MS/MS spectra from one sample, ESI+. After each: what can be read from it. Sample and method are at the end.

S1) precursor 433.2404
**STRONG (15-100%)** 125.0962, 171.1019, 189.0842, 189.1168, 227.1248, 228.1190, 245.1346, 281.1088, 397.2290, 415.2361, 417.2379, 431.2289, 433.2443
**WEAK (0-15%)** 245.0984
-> Tentative composition C21H37O9+. A better scan would help confirm this. Some main peaks are unassigned, so the spectrum may be mixed. It comes off at 4.3 min.

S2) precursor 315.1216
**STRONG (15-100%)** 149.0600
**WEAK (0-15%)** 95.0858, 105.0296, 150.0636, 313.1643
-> [M+H]+ of C18H18O5, probably Diethylene glycol dibenzoate, O=C(OCCOCCOC(=O)c1ccccc1)c1ccccc1. A better scan would help confirm this. (p = 0.87). It comes off at 4.1 min.
Structure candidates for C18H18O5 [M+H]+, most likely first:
  0.87 Diethylene glycol dibenzoate, O=C(OCCOCCOC(=O)c1ccccc1)c1ccccc1
  0.13 something else

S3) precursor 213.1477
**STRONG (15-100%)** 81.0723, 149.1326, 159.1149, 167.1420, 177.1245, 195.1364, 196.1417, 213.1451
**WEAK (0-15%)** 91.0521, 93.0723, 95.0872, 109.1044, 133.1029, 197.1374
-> Neutral losses: H2O to 195.1364, CH2O2 to 167.1420, 3 H2O to 159.1149, CH2O2 + H2O to 149.1326. Ion C12H21O3+, likely [M+H]+ of C12H20O3; structure open. A better scan would help confirm this. (p = 0.92). It comes off at 4.1 min.

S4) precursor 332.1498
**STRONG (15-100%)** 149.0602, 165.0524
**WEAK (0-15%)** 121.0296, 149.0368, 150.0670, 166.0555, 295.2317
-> Tentative composition C18H22NO5+. A better scan would help confirm this. Some main peaks are unassigned, so the spectrum may be mixed. It comes off at 4.7 min.

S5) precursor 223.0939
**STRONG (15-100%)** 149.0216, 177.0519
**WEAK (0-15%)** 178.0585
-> Neutral losses: C2H6O to 177.0519. Ion formula C12H15O4+; adduct and structure open. A better scan would help confirm this. Some main peaks are unassigned, so the spectrum may be mixed. It comes off at 4.6 min.

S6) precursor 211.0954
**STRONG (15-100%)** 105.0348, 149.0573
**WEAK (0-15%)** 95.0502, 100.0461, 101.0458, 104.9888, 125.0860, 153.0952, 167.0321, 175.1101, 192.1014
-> Ion formula C11H15O4+; adduct and structure open. A better scan would help confirm this. Some main peaks are unassigned, so the spectrum may be mixed. It comes off at 4.0 min.

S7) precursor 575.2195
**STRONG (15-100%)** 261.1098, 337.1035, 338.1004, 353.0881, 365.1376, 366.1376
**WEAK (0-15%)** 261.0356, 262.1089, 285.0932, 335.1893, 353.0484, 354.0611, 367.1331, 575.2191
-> Ion C31H36NaO9+, likely [M+Na]+ of C31H36O9; structure open. A better scan would help confirm this. (p = 0.74). It comes off at 4.7 min.

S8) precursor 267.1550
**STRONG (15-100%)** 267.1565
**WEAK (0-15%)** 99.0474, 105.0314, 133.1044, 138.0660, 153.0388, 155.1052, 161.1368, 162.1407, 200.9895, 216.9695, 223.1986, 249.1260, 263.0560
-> Tentative composition C15H23O4+. A better scan would help confirm this. It comes off at 4.4 min.

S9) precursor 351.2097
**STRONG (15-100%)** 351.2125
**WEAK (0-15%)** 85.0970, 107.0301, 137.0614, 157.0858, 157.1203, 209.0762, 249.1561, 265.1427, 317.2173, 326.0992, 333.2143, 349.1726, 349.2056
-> Tentative composition C18H32NaO5+. Another ion of the same compound would help confirm this. It comes off at 4.5 min.

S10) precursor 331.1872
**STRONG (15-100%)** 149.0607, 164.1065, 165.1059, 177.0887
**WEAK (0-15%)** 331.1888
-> Tentative composition C18H28NaO4+. A better scan would help confirm this. Some main peaks are unassigned, so the spectrum may be mixed. It comes off at 4.3 min.

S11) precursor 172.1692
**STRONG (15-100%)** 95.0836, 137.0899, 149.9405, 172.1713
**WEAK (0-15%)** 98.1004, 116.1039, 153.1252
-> Tentative composition C10H22NO+. A better scan would help confirm this. It comes off at 4.4 min.

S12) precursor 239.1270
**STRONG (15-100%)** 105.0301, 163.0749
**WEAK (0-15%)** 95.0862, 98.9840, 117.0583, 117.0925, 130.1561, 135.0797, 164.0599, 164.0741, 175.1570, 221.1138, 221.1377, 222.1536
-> Ion C13H19O4+, likely [M+H]+ of C13H18O4; structure open. Likely class: Benzene and substituted derivatives. A better scan would help confirm this. (p = 0.93). It comes off at 4.7 min.
Structure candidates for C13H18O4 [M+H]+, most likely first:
  0.17 1-(2-hydroxypropoxy)propan-2-yl benzoate, CC(O)COCC(C)OC(=O)c1ccccc1
  0.08 1-(1-hydroxypropan-2-yloxy)propan-2-yl benzoate, CC(CO)OCC(C)OC(=O)c1ccccc1
  0.08 2-(2-hydroxypropoxy)propyl benzoate, CC(O)COC(C)COC(=O)c1ccccc1
  0.05 3-(3-hydroxypropoxy)propyl benzoate, O=C(OCCCOCCCO)c1ccccc1
  0.04 2-(1-hydroxypropan-2-yloxy)propyl benzoate, CC(CO)OC(C)COC(=O)c1ccccc1
  0.58 something else

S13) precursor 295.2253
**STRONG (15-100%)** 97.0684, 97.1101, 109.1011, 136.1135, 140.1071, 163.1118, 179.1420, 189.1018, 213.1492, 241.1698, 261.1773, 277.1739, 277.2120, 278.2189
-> No confident match or formula. It comes off at 4.2 min.

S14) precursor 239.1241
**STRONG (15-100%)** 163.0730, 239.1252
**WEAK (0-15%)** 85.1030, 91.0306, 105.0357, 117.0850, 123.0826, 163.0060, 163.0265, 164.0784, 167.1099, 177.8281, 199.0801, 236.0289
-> Ion formula C13H19O4+; adduct and structure open. A better scan would help confirm this. It comes off at 4.8 min.

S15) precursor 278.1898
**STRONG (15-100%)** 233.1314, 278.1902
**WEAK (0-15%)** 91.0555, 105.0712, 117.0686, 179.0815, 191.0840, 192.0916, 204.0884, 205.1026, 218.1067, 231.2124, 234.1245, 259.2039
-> Neutral losses: C2H7N to 233.1314. Ion formula C20H24N+; adduct and structure open. A better scan would help confirm this. (p = 0.96). It comes off at 4.1 min.

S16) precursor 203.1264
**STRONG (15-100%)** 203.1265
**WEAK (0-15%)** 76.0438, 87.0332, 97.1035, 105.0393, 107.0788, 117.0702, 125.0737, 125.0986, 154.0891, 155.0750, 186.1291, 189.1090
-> Ion formula C10H19O4+; adduct and structure open. A better scan would help confirm this. It comes off at 3.9 min.

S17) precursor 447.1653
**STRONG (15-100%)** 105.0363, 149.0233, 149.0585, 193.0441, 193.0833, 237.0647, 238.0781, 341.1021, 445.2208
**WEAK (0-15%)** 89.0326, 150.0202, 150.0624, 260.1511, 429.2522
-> Ion C23H27O9+, likely [M+H]+ of C23H26O9; structure open. A better scan would help confirm this. (p = 0.88). It comes off at 4.6 min.
Structure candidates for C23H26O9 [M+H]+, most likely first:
  0.20 O=C(OCCOCCOC(=O)c1ccccc1C(=O)OCCOCCO)c1ccccc1 (in silico)
  0.80 something else

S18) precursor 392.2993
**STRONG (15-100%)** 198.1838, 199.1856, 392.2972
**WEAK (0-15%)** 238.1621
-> Ion C20H42NO6+, likely [M+H]+ of C20H41NO6; structure open. (p = 0.78). It comes off at 4.7 min.
Structure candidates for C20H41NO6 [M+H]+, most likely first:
  0.23 CCCCCCCCCC(=O)NCCOCCOCCOCCOCCO (in silico)
  0.77 something else

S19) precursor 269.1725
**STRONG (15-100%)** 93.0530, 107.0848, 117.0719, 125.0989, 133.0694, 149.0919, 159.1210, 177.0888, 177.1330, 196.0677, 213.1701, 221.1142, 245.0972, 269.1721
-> Tentative composition C15H25O4+. A better scan would help confirm this. Some main peaks are unassigned, so the spectrum may be mixed. It comes off at 4.0 min.

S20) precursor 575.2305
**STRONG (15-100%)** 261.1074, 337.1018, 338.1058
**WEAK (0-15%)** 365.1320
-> Tentative composition C31H36NaO9+. (p = 0.60). It comes off at 4.0 min.

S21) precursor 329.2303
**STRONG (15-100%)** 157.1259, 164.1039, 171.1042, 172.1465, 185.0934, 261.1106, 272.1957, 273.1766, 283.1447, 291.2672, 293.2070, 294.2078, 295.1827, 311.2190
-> Neutral losses: H2O to 311.2190. Tentative composition C18H33O5+. A better scan would help confirm this. It comes off at 4.5 min.

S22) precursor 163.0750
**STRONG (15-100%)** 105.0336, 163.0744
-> Ion formula C10H11O2+; adduct and structure open. A better scan would help confirm this. (p = 0.98). It comes off at 4.1 min.
Structure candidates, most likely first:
  0.34 Allyl benzoate, C=CCOC(=O)c1ccccc1 as [M+H]+
  0.10 Benzoylacetone, CC(=O)CC(=O)c1ccccc1 as [M+H]+
  0.05 3-hydroxypropyl benzoate, O=C(OCCCO)c1ccccc1 as [M+H-H2O]+
  0.51 something else

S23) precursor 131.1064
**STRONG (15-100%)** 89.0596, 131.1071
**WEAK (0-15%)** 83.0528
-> Neutral losses: C3H6 to 89.0596. Ion C7H15O2+, likely [M+H]+ of C7H14O2; structure open. A better scan would help confirm this. (p = 0.93). It comes off at 4.1 min.
Structure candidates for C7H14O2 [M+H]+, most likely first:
  0.25 Heptanoate, CCCCCCC(=O)O
  0.09 2-methylhexanoic acid, CCCCC(C)C(=O)O
  0.06 CCCC(C)CC(=O)O
  0.06 CCC(C)CCC(=O)O
  0.05 Methyl hexanoate, CCCCCC(=O)OC
  0.49 something else

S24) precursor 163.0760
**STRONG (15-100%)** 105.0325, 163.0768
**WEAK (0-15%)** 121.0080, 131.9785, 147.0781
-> Ion formula C10H11O2+; adduct and structure open. A better scan would help confirm this. (p = 0.97). It comes off at 4.6 min.
Structure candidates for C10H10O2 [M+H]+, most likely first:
  0.22 Benzoylacetone, CC(=O)CC(=O)c1ccccc1
  0.10 Allyl benzoate, C=CCOC(=O)c1ccccc1
  0.68 something else

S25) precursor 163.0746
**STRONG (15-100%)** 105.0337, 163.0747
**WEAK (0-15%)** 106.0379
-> Ion formula C10H11O2+; adduct and structure open. (p = 1.00). It comes off at 4.0 min.
Structure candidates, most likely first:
  0.23 Allyl benzoate, C=CCOC(=O)c1ccccc1 as [M+H]+
  0.11 Benzoylacetone, CC(=O)CC(=O)c1ccccc1 as [M+H]+
  0.06 3-hydroxypropyl benzoate, O=C(OCCCO)c1ccccc1 as [M+H-H2O]+
  0.60 something else

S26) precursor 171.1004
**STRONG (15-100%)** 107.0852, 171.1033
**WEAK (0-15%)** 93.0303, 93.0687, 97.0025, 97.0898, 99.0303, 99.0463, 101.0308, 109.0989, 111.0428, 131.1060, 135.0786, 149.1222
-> Neutral losses: 2 H2O to 135.0786, CH2O2 + H2O to 107.0852. Ion formula C9H15O3+; adduct and structure open. A better scan would help confirm this. It comes off at 4.0 min.

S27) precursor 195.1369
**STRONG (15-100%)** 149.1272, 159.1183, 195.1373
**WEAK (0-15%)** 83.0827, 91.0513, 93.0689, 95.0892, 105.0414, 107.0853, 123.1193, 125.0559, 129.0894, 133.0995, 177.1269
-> Neutral losses: H2O to 177.1269. Ion formula C12H19O2+; adduct and structure open. It comes off at 4.1 min.

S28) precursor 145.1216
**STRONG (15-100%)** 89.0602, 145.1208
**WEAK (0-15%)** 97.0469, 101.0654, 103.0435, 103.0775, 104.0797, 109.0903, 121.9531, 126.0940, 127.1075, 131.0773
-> Neutral losses: C4H8 to 89.0602. Ion C8H17O2+, likely [M+H]+ of C8H16O2; structure open. (p = 0.83). It comes off at 4.6 min.
Structure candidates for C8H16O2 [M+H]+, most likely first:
  0.39 octanoate, CCCCCCCC(=O)O
  0.19 Methyl heptanoate, CCCCCCC(=O)OC
  0.03 Butyl butyrate, CCCCOC(=O)CCC
  0.39 something else

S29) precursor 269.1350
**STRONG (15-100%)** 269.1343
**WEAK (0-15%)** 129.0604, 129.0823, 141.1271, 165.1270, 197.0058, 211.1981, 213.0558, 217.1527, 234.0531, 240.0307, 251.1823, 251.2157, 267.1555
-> Ion formula C12H22NaO5+; adduct and structure open. Another ion of the same compound would help confirm this. It comes off at 4.8 min.

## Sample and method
Source given for the study: environmental samples
Mass spectrometer: maXis
Study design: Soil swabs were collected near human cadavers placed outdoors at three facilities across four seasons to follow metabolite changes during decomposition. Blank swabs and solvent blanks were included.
Treatment: cadaver decomposition
Method: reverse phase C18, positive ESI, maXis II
Setting: temperate forest facility
Material: soil swab near human cadaver
Title: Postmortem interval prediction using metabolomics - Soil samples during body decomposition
